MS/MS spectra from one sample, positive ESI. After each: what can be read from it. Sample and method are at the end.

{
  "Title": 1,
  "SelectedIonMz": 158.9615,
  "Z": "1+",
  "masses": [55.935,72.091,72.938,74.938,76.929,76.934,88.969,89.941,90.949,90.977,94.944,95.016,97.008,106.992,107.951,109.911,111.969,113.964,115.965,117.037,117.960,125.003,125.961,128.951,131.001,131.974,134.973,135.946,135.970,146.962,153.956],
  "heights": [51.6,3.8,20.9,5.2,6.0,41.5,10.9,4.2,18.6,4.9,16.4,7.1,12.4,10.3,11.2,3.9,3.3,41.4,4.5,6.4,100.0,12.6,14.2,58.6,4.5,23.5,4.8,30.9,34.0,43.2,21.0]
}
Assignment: Likely inorganic or metal-containing ion. Confidence 0.80. tR 10.0 min.

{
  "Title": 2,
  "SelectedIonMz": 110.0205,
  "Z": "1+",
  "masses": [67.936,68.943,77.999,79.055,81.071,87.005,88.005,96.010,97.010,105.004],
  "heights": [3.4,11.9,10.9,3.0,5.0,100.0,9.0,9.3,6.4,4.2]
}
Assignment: Likely magnesium adduct ion: MgC2H4N3O+. This scan alone may not settle the call. Confidence 0.90. tR 9.9 min.

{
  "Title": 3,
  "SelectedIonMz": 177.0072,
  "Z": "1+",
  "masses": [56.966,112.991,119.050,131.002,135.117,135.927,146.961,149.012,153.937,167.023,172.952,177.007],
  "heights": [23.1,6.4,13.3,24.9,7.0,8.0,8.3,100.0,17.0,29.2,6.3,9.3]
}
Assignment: Likely calcium adduct ion: CaC4H9O5+. Confidence 0.97. tR 10.0 min.

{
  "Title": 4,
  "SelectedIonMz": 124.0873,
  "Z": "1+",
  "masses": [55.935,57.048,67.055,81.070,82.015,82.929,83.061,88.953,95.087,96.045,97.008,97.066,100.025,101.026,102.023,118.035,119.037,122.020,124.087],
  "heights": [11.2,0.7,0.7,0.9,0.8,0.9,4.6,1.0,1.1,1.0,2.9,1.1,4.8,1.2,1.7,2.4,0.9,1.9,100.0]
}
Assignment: Ion formula probably C6H10N3+. The call may need more than this one scan. tR 9.9 min.

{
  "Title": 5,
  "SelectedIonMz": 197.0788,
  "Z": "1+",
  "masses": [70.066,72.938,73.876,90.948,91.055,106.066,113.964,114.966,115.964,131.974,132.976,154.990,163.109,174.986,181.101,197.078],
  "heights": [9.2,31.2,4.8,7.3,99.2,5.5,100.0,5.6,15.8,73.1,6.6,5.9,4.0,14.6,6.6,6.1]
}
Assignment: Likely inorganic or metal-containing ion. Confidence 0.80. tR 10.0 min.

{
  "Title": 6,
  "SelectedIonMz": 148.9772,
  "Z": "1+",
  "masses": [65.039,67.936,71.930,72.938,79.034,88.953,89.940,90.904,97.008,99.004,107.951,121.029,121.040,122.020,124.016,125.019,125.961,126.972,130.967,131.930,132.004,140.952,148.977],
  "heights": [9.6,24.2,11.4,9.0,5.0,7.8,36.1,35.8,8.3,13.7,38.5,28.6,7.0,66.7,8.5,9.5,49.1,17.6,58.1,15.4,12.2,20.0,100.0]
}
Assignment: Likely inorganic or metal-containing ion. Confidence 0.80. tR 10.0 min.

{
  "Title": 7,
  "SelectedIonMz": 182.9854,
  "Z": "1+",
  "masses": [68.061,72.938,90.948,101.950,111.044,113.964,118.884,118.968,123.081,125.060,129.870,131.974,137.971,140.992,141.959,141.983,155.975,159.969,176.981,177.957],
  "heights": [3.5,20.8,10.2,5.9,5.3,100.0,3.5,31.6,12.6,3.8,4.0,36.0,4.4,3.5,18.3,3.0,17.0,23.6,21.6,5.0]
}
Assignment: Likely inorganic or metal-containing ion. Confidence 0.80. tR 10.0 min.

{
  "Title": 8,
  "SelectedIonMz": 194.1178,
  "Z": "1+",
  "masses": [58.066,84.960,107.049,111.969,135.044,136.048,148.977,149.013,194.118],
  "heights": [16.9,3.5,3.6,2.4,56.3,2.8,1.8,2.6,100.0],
  "label": ["C3H8N+","","C7H7O+ (loss of C4H9NO)","","C8H7O2+ (loss of C3H9N)","","","","C11H16NO2+ precursor"]
}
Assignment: Ion formula C11H16NO2+; adduct and structure open. This scan alone may not settle the call. Confidence 0.97. tR 10.0 min.
Chance of each structure for C11H16NO2 [M]+: (4-carboxyphenyl)methyl-trimethylazanium, C[N+](C)(C)Cc1ccc(C(=O)O)cc1, p=47%; other, p=53%

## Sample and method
Acquired on: Q Exactive
Sample: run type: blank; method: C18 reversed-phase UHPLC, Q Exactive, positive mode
Project: Lab Serum Samples - No Phree Kit 020520
Keywords: mouse, serum
